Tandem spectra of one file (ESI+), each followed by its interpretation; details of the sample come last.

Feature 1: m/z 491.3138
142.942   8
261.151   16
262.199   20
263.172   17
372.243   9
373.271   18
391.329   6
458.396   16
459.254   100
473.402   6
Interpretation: Best ion formula, uncertain: C25H45O9+. The selected precursor is its M+2 isotope peak. Eluted at 3.9 min.

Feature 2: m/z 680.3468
106.066   82 C7H8N+
107.071   28
132.045   18 C8H6NO+
199.124   74 C13H15N2+
225.103   100 C14H13N2O+
238.109   39
269.130   21 C16H17N2O2+
324.209   14 C20H26N3O+
331.167   12 C18H23N2O4+
449.199   42
Interpretation: Ion C39H46N5O6+, likely [M+H]+ of C39H45N5O6; structure open. Eluted at 4.0 min.

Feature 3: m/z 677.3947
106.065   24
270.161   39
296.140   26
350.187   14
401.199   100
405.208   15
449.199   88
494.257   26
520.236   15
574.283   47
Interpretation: By mass alone: 106.065 C7H8N+. Formula: undetermined. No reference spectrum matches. Eluted at 4.1 min.

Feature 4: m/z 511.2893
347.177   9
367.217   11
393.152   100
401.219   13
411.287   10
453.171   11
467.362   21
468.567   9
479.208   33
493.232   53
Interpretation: Best ion formula, uncertain: C25H44NaO9+. Another ion of the same compound would help confirm this. Much of the strong signal is not assigned to this ion. Eluted at 4.1 min.

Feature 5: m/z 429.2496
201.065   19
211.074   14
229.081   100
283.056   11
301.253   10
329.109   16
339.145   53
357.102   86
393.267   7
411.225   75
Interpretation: Composition C22H37O8+; not identified further. This scan alone may not settle the call. Much of the strong signal is not assigned to this ion. Eluted at 4.1 min.

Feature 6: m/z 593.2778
106.066   100 C7H8N+
132.045   72 C8H6NO+
150.056   20 C8H8NO2+
199.124   9 C13H15N2+
225.103   59 C14H13N2O+
243.114   27 C14H15N2O2+
249.067   19 C15H9N2O2+
250.145   21 C14H20NO3+
467.210   10 C28H27N4O3+
493.189   42 C29H25N4O4+
Interpretation: Best ion formula, uncertain: C35H37N4O5+. Likely class: Benzene and substituted derivatives. Eluted at 4.1 min.

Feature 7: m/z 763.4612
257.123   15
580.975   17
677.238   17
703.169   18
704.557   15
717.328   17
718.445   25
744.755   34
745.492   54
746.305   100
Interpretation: Composition C37H67N2O14+; not identified further. Another ion of the same compound would help confirm this. Much of the strong signal is not assigned to this ion. Eluted at 4.2 min.

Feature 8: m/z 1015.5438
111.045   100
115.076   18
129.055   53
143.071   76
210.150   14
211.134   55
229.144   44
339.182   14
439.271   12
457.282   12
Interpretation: By mass alone: 143.071 C7H11O3+, 129.055 C6H9O3+, 115.076 C6H11O2+, 111.045 C6H7O2+. Formula: undetermined. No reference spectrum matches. Eluted at 4.2 min.

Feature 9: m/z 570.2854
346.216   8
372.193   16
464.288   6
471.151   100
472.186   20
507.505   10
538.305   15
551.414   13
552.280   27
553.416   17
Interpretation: Composition C34H37N5NaO2+; not identified further. Another ion of the same compound would help confirm this. Eluted at 4.3 min.

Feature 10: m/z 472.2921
102.092   14
111.044   24 C6H7O2+
129.055   42 C6H9O3+
147.066   15 C6H11O4+
211.134   39 C12H19O3+
229.144   100 C12H21O4+
247.178   12
248.182   11
339.181   24 C18H27O6+
357.192   21 C18H29O7+
Interpretation: Best ion formula, uncertain: C24H42NO8+. Eluted at 4.3 min.

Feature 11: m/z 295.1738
100.113   8
133.065   20 C9H9O+
134.073   12 C9H10O+•
135.081   100 C9H11O+
151.076   10 C9H11O2+
165.038   30 C9H9OS+
167.053   18 C9H11OS+
179.053   14 C10H11OS+
277.163   65 C17H25OS+ (loss of H2O)
295.173   58 C17H27O2S+ precursor
Interpretation: Best ion formula, uncertain: C17H27O2S+. Eluted at 4.3 min.

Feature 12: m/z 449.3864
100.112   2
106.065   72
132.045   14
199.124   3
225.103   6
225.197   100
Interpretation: The ion at 225.197 would be the monomer if this is a proton-bound dimer. By mass alone: 106.065 C7H8N+. Ranked ion formulas (unconfirmed): C26H49N4O2+ 0.47. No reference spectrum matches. Eluted at 4.3 min.

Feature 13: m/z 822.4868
111.044   47 C6H7O2+
129.055   43 C6H9O3+
155.071   67 C8H11O3+
173.082   100 C8H13O4+
211.134   45 C12H19O3+
217.108   30 C10H17O5+
229.144   25 C12H21O4+
255.160   89 C14H23O4+
305.161   31 C14H25O7+
401.219   70 C20H33O8+
Interpretation: Best ion formula, uncertain: C40H72NO16+. Eluted at 4.4 min.

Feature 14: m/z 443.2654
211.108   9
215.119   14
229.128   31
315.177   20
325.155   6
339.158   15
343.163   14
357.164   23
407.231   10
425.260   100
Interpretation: Composition C23H39O8+; not identified further. This scan alone may not settle the call. Eluted at 4.5 min.

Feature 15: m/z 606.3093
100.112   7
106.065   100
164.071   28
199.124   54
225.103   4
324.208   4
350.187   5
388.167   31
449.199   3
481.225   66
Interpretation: By mass alone: 106.065 C7H8N+, 100.112 C6H14N+. Formula: undetermined. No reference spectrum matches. Eluted at 4.5 min.

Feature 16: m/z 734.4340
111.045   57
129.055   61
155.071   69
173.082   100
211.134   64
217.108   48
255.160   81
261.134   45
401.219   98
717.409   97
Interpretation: Precursor loses NH3 to 717.409. Ranked ion formulas (unconfirmed): C36H64NO14+ 0.90. The first would be C36H60O14 as [M+NH4]+. Assuming C36H64NO14+: fragment formulas: 717.409 C36H61O14+, 401.219 C20H33O8+, 261.134 C12H21O6+, 255.160 C14H23O4+, 217.108 C10H17O5+, 211.134 C12H19O3+, 173.082 C8H13O4+, 155.071 C8H11O3+, 129.055 C6H9O3+, 111.045 C6H7O2+. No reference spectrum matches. Eluted at 4.6 min.

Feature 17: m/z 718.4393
111.044   98 C6H7O2+
129.055   95 C6H9O3+
155.071   63 C8H11O3+
173.082   100 C8H13O4+
211.134   91 C12H19O3+
217.108   46 C10H17O5+
229.144   97 C12H21O4+
255.160   58 C14H23O4+
401.219   58 C20H33O8+
673.382   72 C34H57O13+ (loss of C2H7N)
Interpretation: Best ion formula, uncertain: C36H64NO13+. Eluted at 4.6 min.

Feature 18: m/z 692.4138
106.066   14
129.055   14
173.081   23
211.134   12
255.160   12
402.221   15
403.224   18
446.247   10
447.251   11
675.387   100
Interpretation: Precursor loses NH3 to 675.387. Ranked ion formulas (unconfirmed): C34H59N3NaO10+ 0.77. The first would be C34H59N3O10 as [M+Na]+. Assuming C34H59N3NaO10+: main product ions: 675.387 C34H56N2NaO10+, 447.251 C24H35N2O6+, 446.247 C18H37N3NaO8+, 403.224 C22H31N2O5+, 402.221 C16H33N3NaO7+, 255.160 C14H23O4+, 211.134 C12H19O3+, 173.081 C8H13O4+, 129.055 C6H9O3+, 106.066 C7H8N+. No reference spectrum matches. Eluted at 4.6 min.

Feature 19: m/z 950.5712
415.242   19 C32H31+
445.282   18 C23H41O8+
457.243   23 C33H31NO+•
477.176   20 C24H29O10+
673.427   50
685.401   23 C32H61O15+
705.434   11 C35H63NO13+•
901.652   37
932.729   79
933.568   100 C47H83NO17+•
Interpretation: Composition C47H84NO18+; not identified further. This scan alone may not settle the call. Eluted at 4.6 min.

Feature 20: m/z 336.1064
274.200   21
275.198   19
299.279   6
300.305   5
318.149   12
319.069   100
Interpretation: Best ion formula, uncertain: C20H18NO2S+. This scan alone may not settle the call. Eluted at 4.7 min.

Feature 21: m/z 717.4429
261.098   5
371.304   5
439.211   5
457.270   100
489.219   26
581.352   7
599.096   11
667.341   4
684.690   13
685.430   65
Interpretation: Best ion formula, uncertain: C37H65O13+. Another ion of the same compound would help confirm this. Much of the strong signal is not assigned to this ion. Eluted at 5.0 min.

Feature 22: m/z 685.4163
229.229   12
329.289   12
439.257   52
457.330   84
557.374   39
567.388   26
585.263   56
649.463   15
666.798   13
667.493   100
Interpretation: Best ion formula, uncertain: C36H61O12+. This scan alone may not settle the call. Much of the strong signal is not assigned to this ion. Eluted at 5.1 min.

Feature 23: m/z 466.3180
100.112   22 C6H14N+
106.066   9 C7H8N+
221.751   5
241.232   9
242.129   11 C14H16N3O+
301.283   8
324.208   100 C20H26N3O+
350.189   17 C21H24N3O2+
367.214   22 C21H27N4O2+ (loss of C6H13N)
449.293   12 C27H37N4O2+ (loss of NH3)
Interpretation: Likely O=C(Nc1ccc(Cc2ccc(NC(=O)NC3CCCCC3)cc2)cc1)NC1CCCCC1 (C27H36N4O2, [M+NH4]+). Eluted at 5.1 min.
Ranked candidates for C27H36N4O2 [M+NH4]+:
- O=C(Nc1ccc(Cc2ccc(NC(=O)NC3CCCCC3)cc2)cc1)NC1CCCCC1 (0.79)
- something else (0.21)

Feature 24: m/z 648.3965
111.044   63 C6H7O2+
115.076   19 C6H11O2+
129.055   20 C6H9O3+
143.071   100 C7H11O3+
161.081   13 C7H13O4+
211.134   22 C12H19O3+
229.144   14 C12H21O4+
243.160   9 C13H23O4+
261.171   9 C13H25O5+
353.197   8 C19H29O6+
Interpretation: Best ion formula, uncertain: C32H58NO12+. Eluted at 5.1 min.

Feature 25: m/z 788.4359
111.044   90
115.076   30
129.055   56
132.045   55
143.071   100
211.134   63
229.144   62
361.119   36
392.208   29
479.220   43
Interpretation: By mass alone: 143.071 C7H11O3+, 129.055 C6H9O3+, 115.076 C6H11O2+, 111.044 C6H7O2+. Formula: undetermined. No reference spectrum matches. Eluted at 5.3 min.

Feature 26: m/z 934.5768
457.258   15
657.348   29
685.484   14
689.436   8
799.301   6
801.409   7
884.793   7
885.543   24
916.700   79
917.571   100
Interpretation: Best ion formula, uncertain: C47H84NO17+. This scan alone may not settle the call. Eluted at 5.3 min.

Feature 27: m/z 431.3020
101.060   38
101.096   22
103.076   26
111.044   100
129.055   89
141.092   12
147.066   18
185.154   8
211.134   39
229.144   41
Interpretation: Ranked ion formulas (unconfirmed): C23H43O7+ 0.89. The first would be C23H42O7 as [M+H]+. Assuming C23H43O7+: peaks explained: 229.144 C12H21O4+, 211.134 C12H19O3+, 185.154 C11H21O2+, 147.066 C6H11O4+, 141.092 C8H13O2+, 129.055 C6H9O3+, 111.044 C6H7O2+, 103.076 C5H11O2+, 101.096 C6H13O+, 101.060 C5H9O2+. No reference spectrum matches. Eluted at 5.3 min.

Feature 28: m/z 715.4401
106.066   100 C7H8N+
107.069   26
111.045   31 C6H7O2+
129.055   18 C6H9O3+
132.045   17 C8H6NO+
143.071   31 C7H11O3+
335.140   19 C20H19N2O3+
336.145   19 C17H22NO6+
436.233   14 C23H34NO7+
454.244   13 C23H36NO8+
Interpretation: Best ion formula, uncertain: C36H63N2O12+. Another ion of the same compound would help confirm this. Eluted at 5.4 min.

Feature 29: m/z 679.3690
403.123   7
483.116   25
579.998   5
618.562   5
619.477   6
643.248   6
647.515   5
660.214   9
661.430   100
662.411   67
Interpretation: Best ion formula, uncertain: C34H56NaO12+. Another ion of the same compound would help confirm this. Eluted at 5.4 min.

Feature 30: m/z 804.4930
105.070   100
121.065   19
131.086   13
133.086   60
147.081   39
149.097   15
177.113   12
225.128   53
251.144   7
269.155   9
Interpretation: By mass alone: 149.097 C10H13O+, 133.086 C6H13O3+, 131.086 C10H11+, 121.065 C8H9O+, 105.070 C8H9+. Formula: undetermined. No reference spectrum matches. Eluted at 5.5 min.

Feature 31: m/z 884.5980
121.065   19 C8H9O+
131.071   12 C6H11O3+
133.086   100 C6H13O3+
147.081   19 C10H11O+
165.092   20 C10H13O2+
177.113   24 C8H17O4+
182.155   9 C11H20NO+
233.191   68 C16H25O+
259.207   8 C18H27O+
277.217   81 C18H29O2+
Interpretation: Ion C44H86NO16+, likely [M+NH4]+ of C44H82O16; structure open. Eluted at 5.5 min.
Ranked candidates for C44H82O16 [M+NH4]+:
- CC(C)(C)CC(C)(C)c1ccc(OCCOCCOCCOCCOCCOCCOCCOCCOCCOCCOCCOCCOCCOCCOCCO)cc1 (0.42)
- CCCCCCCCc1ccc(OCCOCCOCCOCCOCCOCCOCCOCCOCCOCCOCCOCCOCCOCCOCCO)cc1 (0.12)
- something else (0.46)

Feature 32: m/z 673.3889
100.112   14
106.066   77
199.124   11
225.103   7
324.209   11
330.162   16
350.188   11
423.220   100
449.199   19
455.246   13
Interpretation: By mass alone: 106.066 C7H8N+, 100.112 C6H14N+. Formula: undetermined. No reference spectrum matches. Eluted at 5.6 min.

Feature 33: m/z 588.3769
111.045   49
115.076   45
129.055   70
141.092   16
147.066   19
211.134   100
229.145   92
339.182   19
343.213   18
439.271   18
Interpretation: Ranked ion formulas (unconfirmed): C30H54NO10+ 0.67. Assuming C30H54NO10+: peaks explained: 439.271 C24H39O7+, 343.213 C18H31O6+, 339.182 C18H27O6+, 229.145 C12H21O4+, 211.134 C12H19O3+, 147.066 C6H11O4+, 141.092 C8H13O2+, 129.055 C6H9O3+, 115.076 C6H11O2+, 111.045 C6H7O2+. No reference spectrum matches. Eluted at 5.6 min.

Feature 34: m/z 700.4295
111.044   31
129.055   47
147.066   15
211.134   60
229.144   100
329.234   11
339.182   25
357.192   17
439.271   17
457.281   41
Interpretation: Ranked ion formulas (unconfirmed): C36H62NO12+ 0.62. The first would be C36H58O12 as [M+NH4]+. Assuming C36H62NO12+: main product ions: 457.281 C24H41O8+, 439.271 C24H39O7+, 357.192 C18H29O7+, 339.182 C18H27O6+, 329.234 C18H33O5+, 229.144 C12H21O4+, 211.134 C12H19O3+, 147.066 C6H11O4+, 129.055 C6H9O3+, 111.044 C6H7O2+. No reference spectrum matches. Eluted at 5.6 min.

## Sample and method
Species: Homo sapiens
MS platform: LTQ Orbitrap Velos
Material: cells
Time: 24 h
Treatment: SARS-CoV-2 infection (USA-WA1/2020)
Strain: HEK293T-ACE2
Project: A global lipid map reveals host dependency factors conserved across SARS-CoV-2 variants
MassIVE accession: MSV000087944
